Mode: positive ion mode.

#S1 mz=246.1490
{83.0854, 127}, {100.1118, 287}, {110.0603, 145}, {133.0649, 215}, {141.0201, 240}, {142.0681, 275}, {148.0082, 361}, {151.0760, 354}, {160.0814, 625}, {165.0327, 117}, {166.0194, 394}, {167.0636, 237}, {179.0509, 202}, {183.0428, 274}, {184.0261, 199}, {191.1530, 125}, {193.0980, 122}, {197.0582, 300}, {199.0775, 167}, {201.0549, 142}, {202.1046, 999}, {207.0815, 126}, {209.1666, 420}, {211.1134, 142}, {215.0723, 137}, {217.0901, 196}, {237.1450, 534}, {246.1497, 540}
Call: Fragments with one fitting formula: 110.0603 C6H8NO+, 100.1118 C6H14N+, 83.0854 C6H11+. No confident formula. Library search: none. RT 139 s.

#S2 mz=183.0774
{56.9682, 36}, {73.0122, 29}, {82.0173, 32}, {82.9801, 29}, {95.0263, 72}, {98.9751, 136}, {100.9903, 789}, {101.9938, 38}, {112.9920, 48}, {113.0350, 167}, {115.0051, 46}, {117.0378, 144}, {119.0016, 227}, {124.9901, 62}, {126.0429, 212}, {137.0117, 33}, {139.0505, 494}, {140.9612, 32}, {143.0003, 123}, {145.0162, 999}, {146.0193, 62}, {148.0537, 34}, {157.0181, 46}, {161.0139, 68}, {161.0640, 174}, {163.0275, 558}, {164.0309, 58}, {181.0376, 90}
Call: Fragments with one fitting formula: 139.0505 C6H7N2O2+, 113.0350 C4H5N2O2+. No confident formula. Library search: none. RT 175 s.

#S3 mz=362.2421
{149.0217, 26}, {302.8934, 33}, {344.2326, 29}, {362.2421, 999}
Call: Ion formula C18H33N3NaO3+; adduct and structure open. This ion alone may not settle the call. RT 188 s.

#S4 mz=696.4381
{87.0438, 111} C4H7O2+, {89.0596, 593} C4H9O2+, {90.0621, 34}, {117.0891, 25}, {131.0683, 53}, {133.0857, 999} C6H13O3+, {134.0901, 49}, {161.1184, 17}, {175.0963, 62} C8H15O4+, {177.1122, 444} C8H17O4+, {219.1219, 23}, {221.1365, 118}, {222.1418, 18}, {309.1913, 46} C14H29O7+, {353.2194, 35}, {441.2780, 18}, {679.4108, 213} C30H63O16+ (NH3 lost), {680.4143, 59}, {696.4338, 141} C30H66NO16+ (precursor)
Call: [M+NH4]+ of C30H62O16, probably HO-PEG15-OH, OCCOCCOCCOCCOCCOCCOCCOCCOCCOCCOCCOCCOCCOCCOCCO. Class: Organooxygen compounds. Confidence 0.75. RT 225 s.
Ranked candidates for C30H62O16 [M+NH4]+: 0.75 HO-PEG15-OH, OCCOCCOCCOCCOCCOCCOCCOCCOCCOCCOCCOCCOCCOCCOCCO; 0.25 other

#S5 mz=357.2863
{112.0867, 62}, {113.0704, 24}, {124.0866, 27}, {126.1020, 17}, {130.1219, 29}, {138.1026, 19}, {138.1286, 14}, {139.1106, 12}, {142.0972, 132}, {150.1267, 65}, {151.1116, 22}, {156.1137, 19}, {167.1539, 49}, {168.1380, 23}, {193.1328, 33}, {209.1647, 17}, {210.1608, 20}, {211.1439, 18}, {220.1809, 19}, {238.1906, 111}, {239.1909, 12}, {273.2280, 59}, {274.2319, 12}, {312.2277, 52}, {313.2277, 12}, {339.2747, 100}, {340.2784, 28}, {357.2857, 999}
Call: Neutral losses: H2O to 339.2747, C2H7N to 312.2277. Tentative formulas, best first: C18H37N4O3+ (score 0.89, explains 86%). The first would be C18H36N4O3 as [M+H]+. Under C18H37N4O3+: main product ions: 339.2747 C18H35N4O2+, 312.2277 C16H30N3O3+, 273.2280 C13H29N4O2+, 238.1906 C13H24N3O+, 211.1439 C11H19N2O2+, 209.1647 C12H21N2O+, 193.1328 C11H17N2O+, 168.1380 C10H18NO+, 167.1539 C10H19N2+, 156.1137 C7H14N3O+, 151.1116 C10H15O+, 150.1267 C10H16N+, 142.0972 C6H12N3O+, 138.1026 C7H12N3+, 130.1219 C7H16NO+, 126.1020 C6H12N3+, 124.0866 C6H10N3+, 113.0704 C5H9N2O+, 112.0867 C5H10N3+. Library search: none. RT 247 s.

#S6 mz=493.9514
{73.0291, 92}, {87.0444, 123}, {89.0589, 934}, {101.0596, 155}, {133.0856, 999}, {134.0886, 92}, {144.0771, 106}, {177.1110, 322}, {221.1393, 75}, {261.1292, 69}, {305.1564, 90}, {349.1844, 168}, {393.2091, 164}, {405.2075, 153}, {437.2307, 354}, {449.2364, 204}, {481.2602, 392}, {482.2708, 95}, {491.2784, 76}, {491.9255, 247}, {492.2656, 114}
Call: Fragments with one fitting formula: 133.0856 C6H13O3+, 101.0596 C5H9O2+, 87.0444 C4H7O2+. Possible markers: 133.0856 (polyethylene glycol unit). No confident formula. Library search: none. RT 260 s.

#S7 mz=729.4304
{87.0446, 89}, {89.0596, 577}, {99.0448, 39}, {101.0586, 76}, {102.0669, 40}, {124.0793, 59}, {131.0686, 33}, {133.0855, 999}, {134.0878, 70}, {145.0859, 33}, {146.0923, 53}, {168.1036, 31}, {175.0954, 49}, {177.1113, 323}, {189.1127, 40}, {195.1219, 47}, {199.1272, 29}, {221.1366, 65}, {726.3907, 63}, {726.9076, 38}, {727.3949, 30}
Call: Fragments with one fitting formula: 146.0923 C5H12N3O2+, 133.0855 C6H13O3+, 89.0596 C4H9O2+. Possible markers: 133.0855 (polyethylene glycol unit), 89.0596 (polyethylene glycol unit). No confident formula. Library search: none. RT 261 s.

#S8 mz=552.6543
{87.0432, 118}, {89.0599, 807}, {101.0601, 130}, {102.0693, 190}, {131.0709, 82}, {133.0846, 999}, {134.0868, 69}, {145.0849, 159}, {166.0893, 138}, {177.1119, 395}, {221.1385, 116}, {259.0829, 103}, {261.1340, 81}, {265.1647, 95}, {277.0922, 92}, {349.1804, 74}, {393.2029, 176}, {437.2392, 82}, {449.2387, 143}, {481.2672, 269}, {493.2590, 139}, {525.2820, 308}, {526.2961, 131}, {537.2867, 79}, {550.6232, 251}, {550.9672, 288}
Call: Fragments with one fitting formula: 101.0601 C5H9O2+, 89.0599 C4H9O2+. Possible markers: 89.0599 (polyethylene glycol unit). No confident formula. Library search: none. RT 266 s.

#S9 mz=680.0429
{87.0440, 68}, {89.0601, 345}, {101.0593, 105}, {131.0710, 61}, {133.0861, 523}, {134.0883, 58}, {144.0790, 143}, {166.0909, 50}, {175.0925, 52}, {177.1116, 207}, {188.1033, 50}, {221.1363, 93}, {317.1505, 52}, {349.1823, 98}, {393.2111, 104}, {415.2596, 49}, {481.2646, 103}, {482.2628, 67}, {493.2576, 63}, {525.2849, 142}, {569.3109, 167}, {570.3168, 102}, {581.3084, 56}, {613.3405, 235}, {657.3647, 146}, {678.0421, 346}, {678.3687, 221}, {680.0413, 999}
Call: Fragments with one fitting formula: 133.0861 C6H13O3+, 101.0593 C5H9O2+, 89.0601 C4H9O2+, 87.0440 C4H7O2+. Possible markers: 133.0861 (polyethylene glycol unit), 89.0601 (polyethylene glycol unit). No confident formula. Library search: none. RT 270 s.

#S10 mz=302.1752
{84.9627, 68}, {95.0835, 130}, {109.1024, 63}, {137.1313, 178} C10H17+, {149.0229, 999} C8H5O3+, {150.0259, 137}, {166.0494, 155} C8H8NO3+, {183.0676, 125} C12H9NO+•, {219.0891, 111} C12H13NO3+•, {237.1016, 55}, {302.1754, 772} C18H24NO3+ (precursor)
Call: Ion C18H24NO3+, likely [M+H]+ of C18H23NO3; structure open. Confidence 0.89. RT 317 s.
Ranked candidates for C18H23NO3 [M+H]+: 0.45 CC1(C)CC2CC(C)(CN2C(=O)c2ccc3c(c2)OCO3)C1; 0.11 CC1(C)CC2CC(C)(CN2C(=O)c2cccc3c2OCO3)C1; 0.05 CC1(C)CC2CC(C)(CN2C(=O)c2ccc(C(=O)O)cc2)C1; 0.39 other

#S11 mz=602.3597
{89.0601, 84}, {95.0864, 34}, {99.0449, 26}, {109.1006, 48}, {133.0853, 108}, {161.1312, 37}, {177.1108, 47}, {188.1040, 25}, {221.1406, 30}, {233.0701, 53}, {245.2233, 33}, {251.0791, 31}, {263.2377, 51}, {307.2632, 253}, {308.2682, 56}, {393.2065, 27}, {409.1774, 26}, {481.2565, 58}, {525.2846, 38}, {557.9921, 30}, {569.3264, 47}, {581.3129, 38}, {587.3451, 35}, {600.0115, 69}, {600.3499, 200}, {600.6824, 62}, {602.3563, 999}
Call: Fragments with one fitting formula: 109.1006 C8H13+, 89.0601 C4H9O2+. Possible markers: 89.0601 (polyethylene glycol unit). No confident formula. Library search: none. RT 394 s.

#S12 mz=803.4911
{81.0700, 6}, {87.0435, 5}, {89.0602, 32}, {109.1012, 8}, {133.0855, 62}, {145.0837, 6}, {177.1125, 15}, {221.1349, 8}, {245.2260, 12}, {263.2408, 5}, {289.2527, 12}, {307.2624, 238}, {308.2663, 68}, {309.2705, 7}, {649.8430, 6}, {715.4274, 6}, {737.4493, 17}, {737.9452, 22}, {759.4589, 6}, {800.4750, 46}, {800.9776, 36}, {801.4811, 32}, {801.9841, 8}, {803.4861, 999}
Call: Fragments with one fitting formula: 133.0855 C6H13O3+, 89.0602 C4H9O2+. Possible markers: 133.0855 (polyethylene glycol unit). No confident formula. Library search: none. RT 396 s.

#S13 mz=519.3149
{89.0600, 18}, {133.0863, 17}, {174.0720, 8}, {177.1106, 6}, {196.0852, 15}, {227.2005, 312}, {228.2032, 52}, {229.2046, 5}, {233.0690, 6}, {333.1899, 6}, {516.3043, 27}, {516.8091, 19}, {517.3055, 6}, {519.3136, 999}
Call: Fragments with one fitting formula: 133.0863 C6H13O3+, 89.0600 C4H9O2+. No confident formula. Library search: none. RT 418 s.

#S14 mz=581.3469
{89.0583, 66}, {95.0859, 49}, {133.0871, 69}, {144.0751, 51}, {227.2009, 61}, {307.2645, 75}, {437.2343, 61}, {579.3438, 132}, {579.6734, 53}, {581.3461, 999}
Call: Best ion formula, uncertain: C33H50NaO7+. This scan alone may not settle the call. RT 454 s.

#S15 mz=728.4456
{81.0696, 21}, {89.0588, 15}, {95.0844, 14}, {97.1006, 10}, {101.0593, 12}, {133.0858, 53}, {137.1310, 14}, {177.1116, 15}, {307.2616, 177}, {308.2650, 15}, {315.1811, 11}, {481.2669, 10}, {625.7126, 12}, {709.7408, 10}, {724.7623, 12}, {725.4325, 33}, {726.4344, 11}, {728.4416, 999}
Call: Fragments with one fitting formula: 133.0858 C6H13O3+, 101.0593 C5H9O2+, 97.1006 C7H13+, 81.0696 C6H9+. Possible markers: 133.0858 (polyethylene glycol unit). No confident formula. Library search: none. RT 457 s.

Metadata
Source given for the study: Marine Sediment
MS platform: impact
Method: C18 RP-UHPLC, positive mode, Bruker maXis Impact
Extract: 50% methanol
Material: marine reef sediment
Study: SEED Sediment Samples Dec 2018
MassIVE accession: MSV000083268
